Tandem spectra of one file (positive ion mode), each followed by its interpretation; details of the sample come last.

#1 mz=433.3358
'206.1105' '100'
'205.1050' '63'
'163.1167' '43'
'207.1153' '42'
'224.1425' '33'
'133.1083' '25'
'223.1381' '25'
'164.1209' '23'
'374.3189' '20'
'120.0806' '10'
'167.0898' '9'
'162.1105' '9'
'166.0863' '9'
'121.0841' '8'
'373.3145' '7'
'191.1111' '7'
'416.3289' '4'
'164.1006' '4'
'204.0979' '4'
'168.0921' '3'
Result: Fragments with one fitting formula: 166.0863 C9H12NO2+, 120.0806 C8H10N+. Observed at 8.5 min.

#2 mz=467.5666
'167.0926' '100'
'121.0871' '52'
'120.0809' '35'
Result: Fragments with one fitting formula: 167.0926 C7H11N4O+, 120.0809 C8H10N+. Commonly read as 120.0809 (phenylalanine immonium), though other structures fit. Observed at 8.3 min.

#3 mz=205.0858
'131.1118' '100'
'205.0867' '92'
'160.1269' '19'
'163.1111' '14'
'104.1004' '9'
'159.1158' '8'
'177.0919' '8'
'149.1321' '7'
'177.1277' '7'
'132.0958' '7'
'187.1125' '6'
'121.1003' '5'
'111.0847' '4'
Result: Tentative composition C12H13O3+. A better scan would help confirm this. Observed at 7.7 min.

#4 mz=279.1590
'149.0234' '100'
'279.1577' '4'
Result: Likely formula C16H22O4 ([M+H]+, ion C16H23O4+). Class: Benzene and substituted derivatives. Confidence 0.81. Observed at 8.2 min.
Ranked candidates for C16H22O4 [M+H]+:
0.30 Dibutyl phthalate, CCCCOC(=O)c1ccccc1C(=O)OCCCC
0.08 Diisobutyl phthalate, CC(C)COC(=O)c1ccccc1C(=O)OCC(C)C
0.07 Octyl hydrogen phthalate, CCCCCCCCOC(=O)c1ccccc1C(=O)O
0.55 not listed
Fragment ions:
279.1577 = precursor
149.0234 = C8H5O3+

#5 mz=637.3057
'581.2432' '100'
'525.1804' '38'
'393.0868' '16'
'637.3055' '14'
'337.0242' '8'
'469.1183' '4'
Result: Tentative composition C33H51O8P2+. This ion alone may not settle the call. Confidence 0.74. Observed at 8.1 min.
Fragment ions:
637.3055 = precursor
581.2432 = C29H43O8P2+ (loss of C4H8)
525.1804 = C25H35O8P2+
469.1183 = C21H27O8P2+
393.0868 = C15H23O8P2+
337.0242 = C11H15O8P2+

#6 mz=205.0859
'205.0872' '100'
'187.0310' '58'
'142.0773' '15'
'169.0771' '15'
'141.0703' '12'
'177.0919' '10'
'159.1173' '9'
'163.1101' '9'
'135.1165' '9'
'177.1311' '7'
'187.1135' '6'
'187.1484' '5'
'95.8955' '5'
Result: Tentative composition C12H13O3+. Observed at 7.5 min.

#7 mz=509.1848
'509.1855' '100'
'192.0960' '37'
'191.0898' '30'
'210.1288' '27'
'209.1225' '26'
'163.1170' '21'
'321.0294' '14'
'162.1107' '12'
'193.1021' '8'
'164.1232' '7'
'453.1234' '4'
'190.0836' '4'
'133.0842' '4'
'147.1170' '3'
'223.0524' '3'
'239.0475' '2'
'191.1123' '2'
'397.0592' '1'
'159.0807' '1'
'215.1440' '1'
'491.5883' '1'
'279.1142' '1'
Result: Mass differences fit C4H8 to 453.1234. Fragments with one fitting formula: 147.1170 C11H15+. Observed at 7.6 min.

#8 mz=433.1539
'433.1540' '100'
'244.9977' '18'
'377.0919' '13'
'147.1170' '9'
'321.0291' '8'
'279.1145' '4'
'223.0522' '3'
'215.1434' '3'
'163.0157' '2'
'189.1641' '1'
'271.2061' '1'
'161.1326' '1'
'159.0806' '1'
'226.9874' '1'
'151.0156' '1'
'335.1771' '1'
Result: Ranked ion formulas (unconfirmed): C19H31O7P2+ 0.43; C24H27NaO4P+ 0.12. Mass differences fit C4H8 to 377.0919. Fragments with one fitting formula: 161.1326 C12H17+, 147.1170 C11H15+. Observed at 7.5 min.

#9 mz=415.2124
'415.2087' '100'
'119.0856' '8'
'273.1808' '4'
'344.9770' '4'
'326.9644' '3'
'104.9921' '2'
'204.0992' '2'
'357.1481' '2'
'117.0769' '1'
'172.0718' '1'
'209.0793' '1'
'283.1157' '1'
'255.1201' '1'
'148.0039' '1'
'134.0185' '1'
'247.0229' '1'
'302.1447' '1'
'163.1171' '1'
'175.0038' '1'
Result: Fragments with one fitting formula: 172.0718 C6H10N3O3+, 119.0856 C9H11+. Observed at 7.4 min.

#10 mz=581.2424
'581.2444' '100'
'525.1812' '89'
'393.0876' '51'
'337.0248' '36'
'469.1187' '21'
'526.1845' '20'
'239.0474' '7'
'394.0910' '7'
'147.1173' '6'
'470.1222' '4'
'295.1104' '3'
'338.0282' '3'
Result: Ranked ion formulas (unconfirmed): C30H37N4O6S+ 0.09. Mass differences fit C4H8 to 525.1812. Fragments with one fitting formula: 147.1173 C11H15+. Observed at 7.8 min.

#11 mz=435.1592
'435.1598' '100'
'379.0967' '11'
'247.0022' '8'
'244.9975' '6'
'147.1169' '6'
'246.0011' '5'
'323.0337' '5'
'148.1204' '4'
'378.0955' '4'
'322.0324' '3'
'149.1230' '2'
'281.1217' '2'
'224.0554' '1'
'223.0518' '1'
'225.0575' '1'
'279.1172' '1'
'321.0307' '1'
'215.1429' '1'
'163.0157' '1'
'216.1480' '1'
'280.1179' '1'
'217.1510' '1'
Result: Mass differences fit C4H8 to 379.0967. Fragments with one fitting formula: 147.1169 C11H15+. Observed at 7.6 min.

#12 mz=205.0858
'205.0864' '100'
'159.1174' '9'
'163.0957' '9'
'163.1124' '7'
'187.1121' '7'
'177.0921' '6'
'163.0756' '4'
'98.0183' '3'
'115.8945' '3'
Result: Tentative composition C12H13O3+. A better scan would help confirm this. Observed at 8.6 min.

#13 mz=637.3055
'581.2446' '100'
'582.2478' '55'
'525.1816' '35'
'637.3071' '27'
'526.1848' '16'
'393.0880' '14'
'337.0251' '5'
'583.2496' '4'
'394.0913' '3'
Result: Tentative composition C33H51O8P2+. Confidence 0.58. Observed at 7.7 min.
Ranked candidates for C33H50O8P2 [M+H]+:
0.47 CC(C)(C)c1ccc(OP2(=O)OCC3(CO2)COP(=O)(Oc2ccc(C(C)(C)C)cc2C(C)(C)C)OC3)c(C(C)(C)C)c1
0.53 not listed
Fragment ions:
637.3071 = precursor
581.2446 = C29H43O8P2+ (loss of C4H8)
525.1816 = C25H35O8P2+

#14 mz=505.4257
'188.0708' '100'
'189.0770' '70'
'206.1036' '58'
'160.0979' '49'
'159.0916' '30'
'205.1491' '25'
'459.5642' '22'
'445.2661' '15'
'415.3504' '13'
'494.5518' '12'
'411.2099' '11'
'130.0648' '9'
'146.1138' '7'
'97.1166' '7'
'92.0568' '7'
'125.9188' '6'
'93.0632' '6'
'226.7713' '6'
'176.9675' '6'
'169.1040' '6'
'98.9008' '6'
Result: Fragments with one fitting formula: 159.0916 C10H11N2+, 130.0648 C9H8N+. Commonly read as 159.0916 (tryptophan immonium), though other structures fit. Observed at 7.7 min.

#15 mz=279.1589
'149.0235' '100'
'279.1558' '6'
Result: Likely formula C16H22O4 ([M+H]+, ion C16H23O4+). Class: Benzene and substituted derivatives. Confidence 0.89. Observed at 8.5 min.
Ranked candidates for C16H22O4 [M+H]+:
0.35 Dibutyl phthalate, CCCCOC(=O)c1ccccc1C(=O)OCCCC
0.07 Diisobutyl phthalate, CC(C)COC(=O)c1ccccc1C(=O)OCC(C)C
0.06 Octyl hydrogen phthalate, CCCCCCCCOC(=O)c1ccccc1C(=O)O
0.52 not listed
Fragment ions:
149.0235 = C8H5O3+

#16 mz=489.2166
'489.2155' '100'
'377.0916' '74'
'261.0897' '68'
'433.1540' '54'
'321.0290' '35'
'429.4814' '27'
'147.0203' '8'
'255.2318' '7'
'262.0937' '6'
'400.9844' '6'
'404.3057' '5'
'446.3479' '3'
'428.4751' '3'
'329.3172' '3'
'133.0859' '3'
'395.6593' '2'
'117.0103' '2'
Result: Ranked ion formulas (unconfirmed): C23H39O7P2+ 0.22. Mass differences fit C4H8 to 433.1540. Observed at 7.5 min.

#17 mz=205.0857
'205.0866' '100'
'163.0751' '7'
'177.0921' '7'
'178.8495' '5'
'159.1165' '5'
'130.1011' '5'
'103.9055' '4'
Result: Tentative composition C12H13O3+. Observed at 8.0 min.

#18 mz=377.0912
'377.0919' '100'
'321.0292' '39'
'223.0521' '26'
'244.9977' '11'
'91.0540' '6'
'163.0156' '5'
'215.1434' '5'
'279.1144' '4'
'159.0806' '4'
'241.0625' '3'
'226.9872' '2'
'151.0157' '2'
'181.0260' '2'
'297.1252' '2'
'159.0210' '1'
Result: Mass differences fit C4H8 to 321.0292, H3PO4 to 279.1144. Fragments with one fitting formula: 91.0540 C7H7+. Observed at 7.5 min.

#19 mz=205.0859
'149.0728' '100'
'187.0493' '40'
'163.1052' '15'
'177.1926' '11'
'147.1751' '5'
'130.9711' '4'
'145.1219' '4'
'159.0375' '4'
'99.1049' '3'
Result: The ion is C12H13O3+. A better scan would help confirm this. Some main peaks are unassigned, so the spectrum may be mixed. Observed at 7.5 min.

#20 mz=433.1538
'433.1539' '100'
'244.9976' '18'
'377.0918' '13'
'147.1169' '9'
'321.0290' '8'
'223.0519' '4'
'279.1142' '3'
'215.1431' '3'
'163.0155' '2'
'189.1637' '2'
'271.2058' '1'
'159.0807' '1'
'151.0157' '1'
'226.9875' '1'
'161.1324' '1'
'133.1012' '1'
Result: Ranked ion formulas (unconfirmed): C19H31O7P2+ 0.40; C24H27NaO4P+ 0.13. Mass differences fit C4H8 to 377.0918. Fragments with one fitting formula: 147.1169 C11H15+. Observed at 7.7 min.

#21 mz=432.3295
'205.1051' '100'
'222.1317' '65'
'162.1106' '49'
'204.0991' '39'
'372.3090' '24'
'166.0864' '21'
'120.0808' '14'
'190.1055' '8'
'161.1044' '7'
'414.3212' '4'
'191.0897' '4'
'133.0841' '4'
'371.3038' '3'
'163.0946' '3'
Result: Mass differences fit C2H4O2 to 372.3090. Fragments with one fitting formula: 166.0864 C9H12NO2+, 120.0808 C8H10N+. Observed at 8.3 min.

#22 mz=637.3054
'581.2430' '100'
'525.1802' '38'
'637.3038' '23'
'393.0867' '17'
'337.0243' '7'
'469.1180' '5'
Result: Ranked ion formulas (unconfirmed): C29H49O15+ 0.75. Top candidate: [M+H]+ of C29H48O15. If C29H49O15+: main product ions: 581.2430 C25H41O15+, 525.1802 C21H33O15+, 469.1180 C17H25O15+, 393.0867 C11H21O15+, 337.0243 C7H13O15+. Mass differences fit C4H8 to 581.2430. Observed at 8.4 min.

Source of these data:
Acquired on: LTQ Velos ETD
Sample: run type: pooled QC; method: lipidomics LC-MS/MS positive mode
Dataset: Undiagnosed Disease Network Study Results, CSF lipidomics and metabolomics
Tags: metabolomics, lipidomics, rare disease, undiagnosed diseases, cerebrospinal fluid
